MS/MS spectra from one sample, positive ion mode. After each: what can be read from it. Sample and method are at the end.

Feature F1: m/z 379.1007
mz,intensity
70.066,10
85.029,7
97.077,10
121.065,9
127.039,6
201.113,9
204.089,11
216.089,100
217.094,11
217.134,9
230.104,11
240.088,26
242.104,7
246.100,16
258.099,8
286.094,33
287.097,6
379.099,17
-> Small ions: 127.039 C6H7O3+, 121.065 C8H9O+, 97.077 C5H9N2+, 85.029 C4H5O2+, 70.066 C4H8N+. tR 6.0 min.

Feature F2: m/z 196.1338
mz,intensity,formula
81.071,25,C6H9+ (loss of C5H9NO2)
91.055,26,C7H7+ (loss of C4H11NO2)
95.086,23,C7H11+ (loss of C4H7NO2)
109.065,44,C7H9O+ (loss of C4H9NO)
109.076,25,
110.061,25,C6H8NO+ (loss of C5H10O)
136.076,26,C8H10NO+ (loss of C3H8O)
137.060,67,C8H9O2+ (loss of C3H9N)
137.071,83,
141.103,77,
150.092,41,C9H12NO+ (loss of C2H6O)
151.040,56,
151.076,47,C9H11O2+ (loss of C2H7N)
165.055,27,
178.086,38,
179.070,27,
179.119,100,
196.133,54,precursor
-> Composition C11H18NO2+; not identified further. Confidence 0.93. tR 6.1 min.

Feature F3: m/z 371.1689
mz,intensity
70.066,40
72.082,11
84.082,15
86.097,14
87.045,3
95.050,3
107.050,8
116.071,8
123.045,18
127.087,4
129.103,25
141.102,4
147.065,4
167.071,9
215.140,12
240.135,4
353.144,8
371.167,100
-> Small ions: 129.103 C6H13N2O+, 127.087 C6H11N2O+, 123.045 C7H7O2+, 116.071 C5H10NO2+, 107.050 C7H7O+, 95.050 C6H7O+, 87.045 C4H7O2+, 86.097 C5H12N+, 72.082 C4H10N+. tR 6.2 min.

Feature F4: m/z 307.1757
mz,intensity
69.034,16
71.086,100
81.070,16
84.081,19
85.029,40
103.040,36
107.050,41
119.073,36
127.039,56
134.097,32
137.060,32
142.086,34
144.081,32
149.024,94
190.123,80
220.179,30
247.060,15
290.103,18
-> Small ions: 107.050 C7H7O+, 103.040 C4H7O3+, 85.029 C4H5O2+, 84.081 C5H10N+, 81.070 C6H9+, 69.034 C4H5O+. tR 6.2 min.

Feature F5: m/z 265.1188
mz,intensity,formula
72.082,10,C4H10N+ (loss of C9H7NO4)
89.108,3,
117.034,4,
120.081,3,
145.029,25,C9H5O2+ (loss of C4H12N2O2)
148.076,4,
174.055,4,
177.055,63,C10H9O3+ (loss of C3H8N2O)
178.058,7,
179.034,6,C9H7O4+ (loss of C4H10N2)
204.103,3,
247.145,5,
248.092,100,C13H14NO4+ (loss of NH3)
248.127,4,
249.096,18,
265.119,7,precursor
-> Composition C13H17N2O4+; not identified further. Confidence 0.96. tR 6.3 min.
Candidates, with the chance of each: 2-cyanoethyl (E)-3-(4-hydroxy-3-methoxyphenyl)prop-2-enoate, COc1cc(C=CC(=O)OCCC#N)ccc1O as [M+NH4]+ (0.24); COc1cc(C=CC(=O)NCCC(N)=O)ccc1O as [M+H]+ (in silico) (0.13); not listed (0.63)

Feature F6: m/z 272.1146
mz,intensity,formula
107.050,4,
136.062,100,C5H6N5+ (loss of C8H8O2)
137.060,81,C8H9O2+ (loss of C5H5N5)
138.064,7,
148.062,3,
272.115,26,precursor
-> Ion formula probably C13H14N5O2+. Confidence 0.51. tR 6.4 min.

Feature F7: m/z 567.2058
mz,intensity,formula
70.066,10,
85.029,9,C4H5O2+
91.055,8,C7H7+
97.029,10,C5H5O2+
107.050,100,C7H7O+
108.053,25,
110.072,19,
123.045,7,C7H7O2+
129.103,7,
137.060,9,C8H9O2+
167.070,7,C9H11O3+
175.149,7,C13H19+
205.048,27,C9H10NaO4+
209.154,7,
225.076,7,C11H13O5+
227.166,8,C13H23O3+
273.113,9,C16H17O4+
567.212,41,precursor
-> C25H36NaO13+; most likely C25H36O13 as [M+Na]+. No structure assigned. A better scan would help confirm this. Confidence 0.88. tR 6.5 min.

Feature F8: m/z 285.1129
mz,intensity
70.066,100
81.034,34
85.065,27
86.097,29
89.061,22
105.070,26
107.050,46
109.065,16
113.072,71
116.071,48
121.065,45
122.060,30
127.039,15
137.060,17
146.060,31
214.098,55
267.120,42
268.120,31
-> Small ions: 127.039 C6H7O3+, 122.060 C7H8NO+, 121.065 C8H9O+, 116.071 C5H10NO2+, 113.072 C5H9N2O+, 109.065 C7H9O+, 107.050 C7H7O+, 105.070 C8H9+, 86.097 C5H12N+, 85.065 C5H9O+, 81.034 C5H5O+. tR 6.7 min.

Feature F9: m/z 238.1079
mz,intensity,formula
89.060,17,C4H9O2+ (loss of C8H7NO2)
91.055,4,
93.071,6,C7H9+ (loss of C5H7NO4)
121.065,100,C8H9O+ (loss of C4H7NO3)
122.069,9,
133.086,7,C6H13O3+ (loss of C6H3NO)
220.097,23,C12H14NO3+ (loss of H2O)
221.102,4,
238.107,12,precursor
-> Likely 4-[2-(4-hydroxyphenyl)ethylamino]-4-oxobutanoic acid, O=C(O)CCC(=O)NCCc1ccc(O)cc1 (C12H15NO4, [M+H]+). Likely class: Phenols. Confidence 0.74. tR 6.7 min.
Candidates for C12H15NO4 [M+H]+, with the chance of each: 4-[2-(4-hydroxyphenyl)ethylamino]-4-oxobutanoic acid, O=C(O)CCC(=O)NCCc1ccc(O)cc1 (0.74); not listed (0.26)

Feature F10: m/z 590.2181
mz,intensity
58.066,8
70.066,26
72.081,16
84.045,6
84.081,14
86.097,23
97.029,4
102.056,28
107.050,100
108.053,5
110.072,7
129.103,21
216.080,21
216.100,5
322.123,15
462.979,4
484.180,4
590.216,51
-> Small ions: 129.103 C6H13N2O+, 110.072 C5H8N3+, 107.050 C7H7O+, 102.056 C4H8NO2+, 86.097 C5H12N+, 84.081 C5H10N+, 84.045 C4H6NO+, 72.081 C4H10N+, 70.066 C4H8N+, 58.066 C3H8N+. tR 6.8 min.

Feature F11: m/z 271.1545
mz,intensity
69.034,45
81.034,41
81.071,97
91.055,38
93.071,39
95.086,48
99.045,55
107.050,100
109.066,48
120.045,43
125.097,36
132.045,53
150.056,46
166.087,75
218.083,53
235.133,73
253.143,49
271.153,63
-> Mass differences fit 2 H2O to 235.133, C6H10O4 to 125.097. Small ions: 132.045 C8H6NO+, 125.097 C8H13O+, 109.066 C7H9O+, 107.050 C7H7O+, 99.045 C5H7O2+, 95.086 C7H11+, 93.071 C7H9+, 91.055 C7H7+, 81.071 C6H9+, 81.034 C5H5O+. tR 6.8 min.

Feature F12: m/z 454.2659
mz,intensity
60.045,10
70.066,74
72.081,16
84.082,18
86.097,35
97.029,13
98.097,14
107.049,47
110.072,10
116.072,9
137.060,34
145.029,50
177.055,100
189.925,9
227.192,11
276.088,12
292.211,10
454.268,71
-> Small ions: 116.072 C5H10NO2+, 110.072 C5H8N3+, 107.049 C7H7O+, 98.097 C6H12N+, 97.029 C5H5O2+, 86.097 C5H12N+, 84.082 C5H10N+, 72.081 C4H10N+, 60.045 C2H6NO+. tR 6.9 min.

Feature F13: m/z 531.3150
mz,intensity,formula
70.066,63,C4H8N+
72.082,79,C4H10N+
84.082,35,C5H10N+
86.097,100,C5H12N+
107.050,7,C7H7O+
129.103,36,C6H13N2O+
159.113,6,
173.129,9,C8H17N2O2+
186.124,27,C8H16N3O2+
187.145,7,C9H19N2O2+
201.123,9,
214.119,8,C9H16N3O3+
215.139,16,
230.114,16,C7H14N6O3+•
245.114,9,C10H17N2O5+
245.186,7,
313.186,17,
514.193,7,
-> Ion formula probably C23H43N6O8+. The call may need more than this one scan. Confidence 0.66. tR 7.0 min.

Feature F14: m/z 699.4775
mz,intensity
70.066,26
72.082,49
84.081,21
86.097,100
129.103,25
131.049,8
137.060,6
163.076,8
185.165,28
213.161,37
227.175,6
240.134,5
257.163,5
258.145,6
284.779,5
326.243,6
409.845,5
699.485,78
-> Small ions: 129.103 C6H13N2O+, 86.097 C5H12N+, 84.081 C5H10N+, 72.082 C4H10N+, 70.066 C4H8N+. tR 7.1 min.

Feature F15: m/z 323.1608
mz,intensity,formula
70.066,10,C4H8N+
88.040,8,C3H6NO2+
91.055,15,C7H7+
122.061,100,C7H8NO+
123.064,10,
136.076,30,C8H10NO+ (loss of C8H13NO4)
138.092,10,C8H12NO+ (loss of C8H11NO4)
150.055,82,C8H8NO2+ (loss of C8H15NO3)
164.071,42,C9H10NO2+ (loss of C7H13NO3)
168.066,46,C8H10NO3+ (loss of C8H13NO2)
172.048,11,C6H8N2O4+•
211.070,32,
246.114,14,C14H16NO3+ (loss of C2H7NO2)
287.141,14,C16H19N2O3+ (loss of 2 H2O)
288.123,28,
305.149,20,
306.130,14,
323.160,27,precursor
-> Ion formula probably C16H23N2O5+. Confidence 0.79. tR 7.1 min.

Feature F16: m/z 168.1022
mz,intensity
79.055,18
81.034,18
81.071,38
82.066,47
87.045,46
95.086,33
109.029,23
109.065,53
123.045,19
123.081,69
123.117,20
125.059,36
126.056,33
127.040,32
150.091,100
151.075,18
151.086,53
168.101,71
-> Mass differences fit H2O to 150.091, C3H6 to 126.056, CH3NO to 123.081, C3H9N to 109.029. Small ions: 126.056 C6H8NO2+, 123.081 C8H11O+, 123.045 C7H7O2+, 109.065 C7H9O+, 109.029 C6H5O2+, 95.086 C7H11+, 87.045 C4H7O2+, 82.066 C5H8N+, 81.071 C6H9+, 81.034 C5H5O+, 79.055 C6H7+. tR 7.2 min.

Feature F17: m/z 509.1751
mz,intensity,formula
70.066,4,C4H8N+
72.081,4,C4H10N+
85.029,3,C4H5O2+
86.097,4,C5H12N+
107.050,3,C7H7O+
120.081,4,C8H10N+
121.102,1,C9H13+
149.097,4,C10H13O+
151.076,3,C9H11O2+
212.090,5,C8H15NNaO4+
347.123,11,C15H20N2NaO6+ (loss of C6H10O5)
347.161,1,C16H24N2NaO5+ (loss of C5H6O6)
348.126,1,
356.134,7,C14H23NNaO8+ (loss of C7H7NO3)
466.171,2,C20H29NNaO10+ (loss of HNCO)
491.164,5,
492.169,1,
509.176,100,precursor
-> Ion formula probably C21H30N2NaO11+. Another ion of the same compound would help confirm this. Confidence 0.72. tR 7.2 min.

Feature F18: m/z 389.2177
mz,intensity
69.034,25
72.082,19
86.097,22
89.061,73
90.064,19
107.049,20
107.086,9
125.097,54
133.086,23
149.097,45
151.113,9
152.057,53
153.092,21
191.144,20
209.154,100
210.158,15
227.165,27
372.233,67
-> Mass differences fit C6H10O5 to 227.165, C6H12O6 to 209.154. Small ions: 151.113 C10H15O+, 149.097 C10H13O+, 125.097 C8H13O+, 107.086 C8H11+, 107.049 C7H7O+, 89.061 C4H9O2+, 86.097 C5H12N+, 72.082 C4H10N+, 69.034 C4H5O+. tR 7.3 min.

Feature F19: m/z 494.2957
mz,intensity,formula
70.066,6,C4H8N+
72.082,8,C4H10N+
86.097,7,C5H12N+
107.050,4,C7H7O+
120.081,10,C8H10N+
151.048,4,C5H8N2NaO2+
152.032,4,C5H7NNaO3+
169.059,4,C5H10N2NaO3+
180.079,4,
181.050,6,
249.125,4,C13H17N2O3+
267.169,9,C12H24N2NaO3+
320.231,13,C13H30N5O4+ (loss of C9H11NaO2)
366.238,15,C17H33N3NaO4+ (loss of C5H8N2O2)
449.274,16,
450.276,4,
477.272,5,C22H38N4NaO6+ (loss of NH3)
494.297,100,precursor
-> C22H41N5NaO6+; most likely C22H41N5O6 as [M+Na]+. No structure assigned. Confidence 0.98. tR 7.4 min.

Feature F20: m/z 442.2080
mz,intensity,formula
70.066,100,
86.097,42,
91.055,16,C7H7+
107.050,30,C7H7O+
137.060,20,C8H9O2+
145.029,9,C9H5O2+
151.076,17,C9H11O2+
156.139,25,C9H18NO+
167.070,23,C9H11O3+
177.055,35,C10H9O3+
193.085,35,
205.086,17,C12H13O3+
217.119,52,
235.097,15,C13H15O4+
358.183,17,
406.154,11,
406.202,15,
424.160,18,
-> Ion formula probably C21H32NO9+. A better scan would help confirm this. Confidence 0.82. tR 7.6 min.

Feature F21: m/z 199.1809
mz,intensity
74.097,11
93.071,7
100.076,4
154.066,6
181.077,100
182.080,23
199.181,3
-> C11H23N2O+; most likely C11H22N2O as [M+H]+. No structure assigned. Much of the strong signal is not assigned to this ion. tR 7.7 min.

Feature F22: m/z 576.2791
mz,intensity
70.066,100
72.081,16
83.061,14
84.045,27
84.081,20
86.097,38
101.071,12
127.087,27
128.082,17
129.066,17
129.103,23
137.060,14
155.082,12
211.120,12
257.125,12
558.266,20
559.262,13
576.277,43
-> Small ions: 155.082 C7H11N2O2+, 129.103 C6H13N2O+, 129.066 C5H9N2O2+, 128.082 C5H10N3O+, 127.087 C6H11N2O+, 101.071 C4H9N2O+, 86.097 C5H12N+, 84.081 C5H10N+, 84.045 C4H6NO+, 83.061 C4H7N2+, 72.081 C4H10N+, 70.066 C4H8N+. Candidate ion formulas, none certain: C26H38N7O8+, score 0.26. tR 7.7 min.

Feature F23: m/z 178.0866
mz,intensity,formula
91.055,45,C7H7+ (loss of C3H5NO2)
115.055,3,
118.066,7,C8H8N+ (loss of C2H4O2)
119.050,3,
132.045,17,C8H6NO+ (loss of C2H6O)
132.081,29,C9H10N+ (loss of CH2O2)
133.085,5,
142.066,7,C10H8N+ (loss of 2 H2O)
147.044,6,C9H7O2+ (loss of CH5N)
149.060,4,
160.076,100,C10H10NO+ (loss of H2O)
161.060,4,
161.079,19,
178.087,18,precursor
-> C10H12NO2+; most likely C10H11NO2 as [M+H]+. No structure assigned. Confidence 0.84. tR 7.8 min.
Candidates for C10H11NO2 [M+H]+, with the chance of each: N-methyl-2-oxo-3-phenylpropanamide, CNC(=O)C(=O)Cc1ccccc1 (0.08); 2-(1H-indol-3-yl)ethane-1,1-diol, OC(O)Cc1c[nH]c2ccccc12 (0.07); not listed (0.85)

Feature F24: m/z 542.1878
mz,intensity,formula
70.066,28,C4H8N+
72.081,8,C4H10N+
84.082,6,C5H10N+
86.097,14,C5H12N+
107.050,100,C7H7O+
108.053,4,
110.060,7,C6H8NO+
112.076,4,
114.055,4,
231.097,3,
437.154,3,
-> Ion formula probably C24H32NO13+. Confidence 0.73. tR 7.8 min.

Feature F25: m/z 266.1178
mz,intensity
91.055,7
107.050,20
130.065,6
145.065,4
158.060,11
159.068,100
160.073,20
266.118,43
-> Small ions: 107.050 C7H7O+, 91.055 C7H7+. tR 7.9 min.

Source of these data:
Sample origin: Cyrtopodium glutiniferum
Mass spectrometer: Q Exactive Plus
Preparation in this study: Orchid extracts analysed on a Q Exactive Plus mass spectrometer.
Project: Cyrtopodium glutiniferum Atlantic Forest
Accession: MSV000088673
